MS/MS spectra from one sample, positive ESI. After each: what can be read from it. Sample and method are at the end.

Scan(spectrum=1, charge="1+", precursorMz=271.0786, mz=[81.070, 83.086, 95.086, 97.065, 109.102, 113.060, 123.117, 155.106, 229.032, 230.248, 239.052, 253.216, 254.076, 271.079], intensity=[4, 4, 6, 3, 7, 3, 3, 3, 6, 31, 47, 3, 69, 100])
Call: Best ion formula, uncertain: C16H15O2S+. RT = 9.5 min.
Fragment ions: 271.079 = C16H15O2S+ (precursor) | 254.076 = C16H14OS+• | 239.052 = C15H11OS+ | 229.032 = C13H9O2S+ | 113.060 = C6H9O2+ | 97.065 = C6H9O+ | 81.070 = C6H9+

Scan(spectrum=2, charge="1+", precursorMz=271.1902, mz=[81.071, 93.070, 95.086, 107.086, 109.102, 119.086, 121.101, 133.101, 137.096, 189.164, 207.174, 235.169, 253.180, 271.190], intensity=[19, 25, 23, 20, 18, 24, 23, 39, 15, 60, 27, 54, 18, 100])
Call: Likely formula C15H26O4 ([M+H]+, ion C15H27O4+). Likely class: Fatty Acyls. RT = 9.3 min.
Fragment ions: 271.190 = C15H27O4+ (precursor) | 253.180 = C15H25O3+ | 235.169 = C15H23O2+ | 207.174 = C14H23O+ | 189.164 = C14H21+ | 137.096 = C9H13O+ | 133.101 = C10H13+ | 121.101 = C9H13+ | 119.086 = C9H11+ | 109.102 = C8H13+ | 107.086 = C8H11+ | 95.086 = C7H11+ | 93.070 = C7H9+ | 81.071 = C6H9+

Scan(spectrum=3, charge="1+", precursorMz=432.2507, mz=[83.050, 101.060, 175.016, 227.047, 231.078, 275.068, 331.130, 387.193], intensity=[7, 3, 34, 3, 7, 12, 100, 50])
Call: Best ion formula, uncertain: C21H39NO6P+. This ion alone may not settle the call. RT = 9.5 min

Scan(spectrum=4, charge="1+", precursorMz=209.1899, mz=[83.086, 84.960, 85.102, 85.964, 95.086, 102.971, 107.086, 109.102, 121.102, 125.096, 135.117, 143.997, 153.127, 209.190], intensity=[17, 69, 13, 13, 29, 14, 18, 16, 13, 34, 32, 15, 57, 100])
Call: Ion formula C14H25O+; adduct and structure open. RT = 9.4 min.
Fragment ions: 209.190 = C14H25O+ (precursor) | 153.127 = C10H17O+ | 135.117 = C10H15+ | 125.096 = C8H13O+ | 121.102 = C9H13+ | 109.102 = C8H13+ | 107.086 = C8H11+ | 95.086 = C7H11+ | 85.102 = C6H13+ | 83.086 = C6H11+
Structure candidates for C14H26O2 [M+H-H2O]+, most likely first: 2,4,7,9-Tetramethyl-5-decyne-4,7-diol, CC(C)CC(C)(O)C#CC(C)(O)CC(C)C 30% | not listed 70%

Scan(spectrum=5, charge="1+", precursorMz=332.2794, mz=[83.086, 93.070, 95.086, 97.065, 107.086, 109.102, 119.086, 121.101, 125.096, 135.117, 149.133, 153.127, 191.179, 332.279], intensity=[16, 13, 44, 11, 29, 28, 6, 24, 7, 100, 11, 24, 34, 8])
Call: Likely formula C18H34O4 ([M+NH4]+, ion C18H38NO4+). RT = 9.6 min.
Fragment ions: 332.279 = C18H38NO4+ (precursor) | 153.127 = C10H17O+ | 149.133 = C11H17+ | 135.117 = C10H15+ | 125.096 = C8H13O+ | 121.101 = C9H13+ | 119.086 = C9H11+ | 109.102 = C8H13+ | 107.086 = C8H11+ | 97.065 = C6H9O+ | 95.086 = C7H11+ | 93.070 = C7H9+ | 83.086 = C6H11+
Structure candidates for C18H34O4 [M+NH4]+, most likely first: CC(C)CC(C)(C#CC(C)(CC(C)C)OCCO)OCCO 29% | not listed 71%

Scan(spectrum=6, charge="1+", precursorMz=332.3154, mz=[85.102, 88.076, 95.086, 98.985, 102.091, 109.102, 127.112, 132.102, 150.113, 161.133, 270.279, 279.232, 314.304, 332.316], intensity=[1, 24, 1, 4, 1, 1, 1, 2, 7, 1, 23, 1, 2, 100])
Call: Likely formula C19H41NO3 ([M+H]+, ion C19H42NO3+). Likely class: Organonitrogen compounds. RT = 9.2 min.
Fragment ions: 332.316 = C19H42NO3+ (precursor) | 150.113 = C6H16NO3+ | 132.102 = C6H14NO2+ | 109.102 = C8H13+ | 102.091 = C5H12NO+ | 95.086 = C7H11+ | 88.076 = C4H10NO+ | 85.102 = C6H13+
Structure candidates, most likely first: CCCCCCCCCCCCCN(CCO)CCOCCO as [M+H]+ (in silico) 19% | tris(2-hydroxyethyl)-tridecylazanium, CCCCCCCCCCCCC[N+](CCO)(CCO)CCO as [M]+ 8% | not listed 73%

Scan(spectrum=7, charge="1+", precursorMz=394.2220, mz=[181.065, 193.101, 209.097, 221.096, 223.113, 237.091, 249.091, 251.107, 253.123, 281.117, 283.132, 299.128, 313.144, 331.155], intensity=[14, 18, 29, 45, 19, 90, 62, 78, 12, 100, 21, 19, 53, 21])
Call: Likely formula C21H28O6 ([M+NH4]+, ion C21H32NO6+). RT = 9.3 min

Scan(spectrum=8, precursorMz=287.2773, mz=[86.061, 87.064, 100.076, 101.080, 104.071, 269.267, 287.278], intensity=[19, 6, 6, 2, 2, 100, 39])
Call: Ion formula C17H36NO2+; adduct and structure open. What was isolated is the M+1 isotope of that ion. RT = 9.4 min

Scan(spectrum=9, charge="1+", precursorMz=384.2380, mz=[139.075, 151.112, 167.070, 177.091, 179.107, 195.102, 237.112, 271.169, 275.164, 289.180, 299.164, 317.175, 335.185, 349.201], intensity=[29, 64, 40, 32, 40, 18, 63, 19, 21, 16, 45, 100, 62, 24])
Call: Likely formula C20H30O6 ([M+NH4]+, ion C20H34NO6+). RT = 9.7 min.
Fragment ions: 289.180 = C18H25O3+ | 271.169 = C18H23O2+ | 237.112 = C13H17O4+ | 195.102 = C11H15O3+ | 179.107 = C11H15O2+ | 177.091 = C11H13O2+ | 167.070 = C9H11O3+ | 151.112 = C10H15O+ | 139.075 = C8H11O2+

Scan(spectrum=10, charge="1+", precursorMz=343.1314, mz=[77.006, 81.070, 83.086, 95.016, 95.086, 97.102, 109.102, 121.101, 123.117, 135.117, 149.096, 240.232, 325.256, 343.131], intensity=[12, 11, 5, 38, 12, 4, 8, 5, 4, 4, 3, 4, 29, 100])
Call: Fragments with one fitting formula: 135.117 C10H15+, 123.117 C9H15+, 121.101 C9H13+, 109.102 C8H13+, 97.102 C7H13+, 95.086 C7H11+, 83.086 C6H11+, 81.070 C6H9+. RT = 9.7 min

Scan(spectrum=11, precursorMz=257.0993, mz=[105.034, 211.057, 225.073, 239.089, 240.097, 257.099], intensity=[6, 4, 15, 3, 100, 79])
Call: Likely formula C16H16OS ([M+H]+, ion C16H17OS+). RT = 9.7 min.
Fragment ions: 257.099 = C16H17OS+ (precursor) | 240.097 = C16H16S+• | 225.073 = C15H13S+ | 105.034 = C7H5O+
Structure candidates for C16H16OS [M+H]+, most likely first: 3-ethyl-8-methyl-6H-benzo[c]thiochromene 5-oxide, CCc1ccc2c(c1)S(=O)Cc1cc(C)ccc1-2 4% | 2,9,9-trimethylthioxanthene 10-oxide, Cc1ccc2c(c1)C(C)(C)c1ccccc1S2=O 3% | CCc1ccc2c(c1)S(=O)c1cc(CC)ccc1-2 (in silico) 3% | not listed 90%

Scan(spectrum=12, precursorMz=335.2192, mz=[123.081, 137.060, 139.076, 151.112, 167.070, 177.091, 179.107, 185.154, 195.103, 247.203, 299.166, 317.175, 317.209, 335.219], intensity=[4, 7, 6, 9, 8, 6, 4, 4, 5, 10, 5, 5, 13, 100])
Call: Best ion formula, uncertain: C18H32NaO4+. RT = 9.7 min.
Fragment ions: 335.219 = C18H32NaO4+ (precursor) | 317.209 = C18H30NaO3+ | 247.203 = C15H28NaO+ | 195.103 = C11H15O3+ | 185.154 = C11H21O2+ | 179.107 = C11H15O2+ | 177.091 = C11H13O2+ | 167.070 = C9H11O3+ | 151.112 = C10H15O+ | 139.076 = C8H11O2+ | 137.060 = C8H9O2+ | 123.081 = C8H11O+

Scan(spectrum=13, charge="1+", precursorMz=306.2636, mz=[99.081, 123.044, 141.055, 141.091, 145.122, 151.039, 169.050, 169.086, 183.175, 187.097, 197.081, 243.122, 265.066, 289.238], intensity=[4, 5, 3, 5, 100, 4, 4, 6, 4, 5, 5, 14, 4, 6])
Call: Best ion formula, uncertain: C16H36NO4+. RT = 9.3 min.
Fragment ions: 289.238 = C16H33O4+ | 145.122 = C8H17O2+ | 141.091 = C8H13O2+ | 99.081 = C6H11O+

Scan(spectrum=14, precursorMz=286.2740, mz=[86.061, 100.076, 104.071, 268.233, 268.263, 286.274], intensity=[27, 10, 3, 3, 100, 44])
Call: Likely formula C17H35NO2 ([M+H]+, ion C17H36NO2+). RT = 9.4 min

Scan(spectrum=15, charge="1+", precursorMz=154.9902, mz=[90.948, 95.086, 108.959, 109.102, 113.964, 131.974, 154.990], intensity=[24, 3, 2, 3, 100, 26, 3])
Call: Reads as iron adduct ion (FeC4H7N2O+). RT = 9.6 min

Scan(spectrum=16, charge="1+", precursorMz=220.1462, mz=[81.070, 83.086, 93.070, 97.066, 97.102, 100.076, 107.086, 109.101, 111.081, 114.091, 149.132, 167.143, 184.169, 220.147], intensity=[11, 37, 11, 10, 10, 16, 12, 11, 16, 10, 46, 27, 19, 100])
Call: Best ion formula, uncertain: C11H23ClNO+. RT = 9.3 min.
Fragment ions: 220.147 = C11H23ClNO+ (precursor) | 184.169 = C11H22NO+ | 114.091 = C6H12NO+ | 111.081 = C7H11O+ | 109.101 = C8H13+ | 107.086 = C8H11+ | 100.076 = C5H10NO+ | 97.102 = C7H13+ | 97.066 = C6H9O+ | 93.070 = C7H9+ | 83.086 = C6H11+ | 81.070 = C6H9+

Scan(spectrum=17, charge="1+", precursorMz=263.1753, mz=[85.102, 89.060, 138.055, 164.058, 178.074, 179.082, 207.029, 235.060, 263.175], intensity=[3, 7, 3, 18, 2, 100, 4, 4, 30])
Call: Likely formula C15H22N2O2 ([M+H]+, ion C15H23N2O2+). RT = 9.5 min.
Fragment ions: 263.175 = C15H23N2O2+ (precursor) | 179.082 = C9H11N2O2+ | 164.058 = C8H8N2O2+•

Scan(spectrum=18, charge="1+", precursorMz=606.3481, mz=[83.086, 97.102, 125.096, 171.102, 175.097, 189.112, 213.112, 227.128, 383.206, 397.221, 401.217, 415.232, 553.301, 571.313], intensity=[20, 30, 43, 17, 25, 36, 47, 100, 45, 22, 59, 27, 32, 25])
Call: Best ion formula, uncertain: C29H52NO12+. RT = 9.4 min.
Fragment ions: 571.313 = C29H47O11+ | 553.301 = C29H45O10+ | 401.217 = C20H33O8+ | 227.128 = C12H19O4+ | 213.112 = C11H17O4+ | 189.112 = C9H17O4+ | 175.097 = C8H15O4+ | 171.102 = C9H15O3+ | 125.096 = C8H13O+ | 97.102 = C7H13+ | 83.086 = C6H11+

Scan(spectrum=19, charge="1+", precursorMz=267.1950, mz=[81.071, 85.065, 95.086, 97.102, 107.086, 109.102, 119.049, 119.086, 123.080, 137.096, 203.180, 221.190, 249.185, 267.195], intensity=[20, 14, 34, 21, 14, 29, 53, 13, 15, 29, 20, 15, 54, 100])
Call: Precursor loses H2O to 249.185, CH2O2 to 221.190, CH2O2 + H2O to 203.180. Fragments with one fitting formula: 137.096 C9H13O+, 119.086 C9H11+, 109.102 C8H13+, 107.086 C8H11+, 97.102 C7H13+, 95.086 C7H11+, 85.065 C5H9O+, 81.071 C6H9+. RT = 9.2 min

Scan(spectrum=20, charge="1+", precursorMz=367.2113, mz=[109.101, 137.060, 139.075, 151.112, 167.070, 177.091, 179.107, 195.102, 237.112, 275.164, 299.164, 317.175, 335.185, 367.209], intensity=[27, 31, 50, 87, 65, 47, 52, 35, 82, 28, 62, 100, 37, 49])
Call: Likely formula C20H30O6 ([M+H]+, ion C20H31O6+). RT = 9.8 min.
Fragment ions: 367.209 = C20H31O6+ (precursor) | 195.102 = C11H15O3+ | 179.107 = C11H15O2+ | 177.091 = C11H13O2+ | 167.070 = C9H11O3+ | 151.112 = C10H15O+ | 139.075 = C8H11O2+ | 137.060 = C8H9O2+ | 109.101 = C8H13+
Structure candidates for C20H30O6 [M+H]+, most likely first: COC(=O)C(C)CCCC1(C)CCC2(O1)C(=O)C(C)=C(C)C2(O)C(C)=O 18% | not listed 82%

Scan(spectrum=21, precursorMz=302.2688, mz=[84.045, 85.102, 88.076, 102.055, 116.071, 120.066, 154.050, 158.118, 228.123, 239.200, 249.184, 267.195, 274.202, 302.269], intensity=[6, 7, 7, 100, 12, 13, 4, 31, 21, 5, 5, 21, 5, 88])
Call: Likely CCCCCCCCCCCCCNC(C(=O)O)C(C)O or a close isomer (C17H35NO3, [M+H]+). RT = 9.4 min.
Fragment ions: 302.269 = C17H36NO3+ (precursor) | 158.118 = C8H16NO2+ | 120.066 = C4H10NO3+ | 116.071 = C5H10NO2+ | 102.055 = C4H8NO2+ | 88.076 = C4H10NO+ | 85.102 = C6H13+ | 84.045 = C4H6NO+
Structure candidates for C17H35NO3 [M+H]+, most likely first: CCCCCCCCCCCCCNC(C(=O)O)C(C)O 33% | CCCCCCCCCCCC(C)NC(C(=O)O)C(C)O (in silico) 4% | not listed 63%

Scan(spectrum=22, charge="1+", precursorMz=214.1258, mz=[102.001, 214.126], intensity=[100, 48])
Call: [M+H]+ of C11H19NOS, probably Octhilinone, CCCCCCCCn1sccc1=O. RT = 9.4 min.
Fragment ions: 214.126 = C11H20NOS+ (precursor) | 102.001 = C3H4NOS+
Structure candidates for C11H19NOS [M+H]+, most likely first: Octhilinone, CCCCCCCCn1sccc1=O 83% | not listed 17%

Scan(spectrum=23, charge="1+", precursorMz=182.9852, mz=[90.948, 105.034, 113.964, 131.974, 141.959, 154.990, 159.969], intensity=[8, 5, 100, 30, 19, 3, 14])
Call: Likely inorganic or metal-containing ion. RT = 9.6 min

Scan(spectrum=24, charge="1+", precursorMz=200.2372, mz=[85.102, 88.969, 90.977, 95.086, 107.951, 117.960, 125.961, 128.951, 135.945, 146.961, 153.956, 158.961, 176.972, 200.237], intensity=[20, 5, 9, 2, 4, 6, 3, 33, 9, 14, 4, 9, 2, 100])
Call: Ion formula C13H30N+; adduct and structure open. This scan alone may not settle the call. RT = 9.5 min

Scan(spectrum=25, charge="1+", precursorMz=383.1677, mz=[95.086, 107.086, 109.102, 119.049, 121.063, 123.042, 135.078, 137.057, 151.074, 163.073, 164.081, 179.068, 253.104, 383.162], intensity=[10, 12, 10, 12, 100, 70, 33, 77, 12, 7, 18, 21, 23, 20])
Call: Likely formula C17H28O8 ([M+Na]+, ion C17H28NaO8+). RT = 9.7 min.
Fragment ions: 179.068 = C8H12NaO3+ | 163.073 = C8H12NaO2+ | 151.074 = C7H12NaO2+ | 137.057 = C6H10NaO2+ | 135.078 = C7H12NaO+ | 123.042 = C5H8NaO2+ | 121.063 = C6H10NaO+ | 119.049 = C8H7O+ | 109.102 = C8H13+ | 107.086 = C8H11+ | 95.086 = C7H11+

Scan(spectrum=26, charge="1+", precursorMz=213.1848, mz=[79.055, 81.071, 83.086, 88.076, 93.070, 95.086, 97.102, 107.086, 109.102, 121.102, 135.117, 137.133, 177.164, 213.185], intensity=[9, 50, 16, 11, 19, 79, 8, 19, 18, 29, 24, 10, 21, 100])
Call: Likely formula C13H24O2 ([M+H]+, ion C13H25O2+). RT = 9.5 min.
Fragment ions: 213.185 = C13H25O2+ (precursor) | 177.164 = C13H21+ | 137.133 = C10H17+ | 135.117 = C10H15+ | 109.102 = C8H13+ | 107.086 = C8H11+ | 97.102 = C7H13+ | 95.086 = C7H11+ | 93.070 = C7H9+ | 83.086 = C6H11+ | 81.071 = C6H9+ | 79.055 = C6H7+

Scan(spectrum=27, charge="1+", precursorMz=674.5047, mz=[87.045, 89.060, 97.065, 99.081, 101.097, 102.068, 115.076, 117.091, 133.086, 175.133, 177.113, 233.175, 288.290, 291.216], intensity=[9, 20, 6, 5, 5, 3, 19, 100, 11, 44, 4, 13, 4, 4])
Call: Tentatively PPG (11), CC(O)COC(C)COC(C)COC(C)COC(C)COC(C)COC(C)COC(C)COC(C)COC(C)COC(C)CO (C33H68O12, [M+NH4]+). Likely class: Organooxygen compounds. RT = 9.5 min.
Fragment ions: 288.290 = C17H38NO2+ | 233.175 = C12H25O4+ | 175.133 = C9H19O3+ | 133.086 = C6H13O3+ | 117.091 = C6H13O2+ | 115.076 = C6H11O2+ | 101.097 = C6H13O+ | 99.081 = C6H11O+ | 97.065 = C6H9O+ | 89.060 = C4H9O2+ | 87.045 = C4H7O2+
Structure candidates for C33H68O12 [M+NH4]+, most likely first: PPG (11), CC(O)COC(C)COC(C)COC(C)COC(C)COC(C)COC(C)COC(C)COC(C)COC(C)COC(C)CO 69% | not listed 31%

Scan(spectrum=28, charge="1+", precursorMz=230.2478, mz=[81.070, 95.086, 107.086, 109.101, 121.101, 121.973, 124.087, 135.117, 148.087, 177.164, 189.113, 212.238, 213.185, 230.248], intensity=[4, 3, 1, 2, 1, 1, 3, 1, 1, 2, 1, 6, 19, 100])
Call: Best ion formula, uncertain: C14H32NO+. RT = 9.6 min

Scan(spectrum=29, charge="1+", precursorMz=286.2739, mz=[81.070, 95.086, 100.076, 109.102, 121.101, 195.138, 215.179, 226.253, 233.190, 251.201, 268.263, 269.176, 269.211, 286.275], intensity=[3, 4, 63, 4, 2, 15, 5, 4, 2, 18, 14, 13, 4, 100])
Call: Likely formula C17H35NO2 ([M+H]+, ion C17H36NO2+). RT = 9.8 min.
Fragment ions: 286.275 = C17H36NO2+ (precursor) | 226.253 = C15H32N+ | 109.102 = C8H13+ | 100.076 = C5H10NO+ | 95.086 = C7H11+ | 81.070 = C6H9+

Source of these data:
MS platform: Q Exactive
Sample: run type: blank; method: positive mode
Study: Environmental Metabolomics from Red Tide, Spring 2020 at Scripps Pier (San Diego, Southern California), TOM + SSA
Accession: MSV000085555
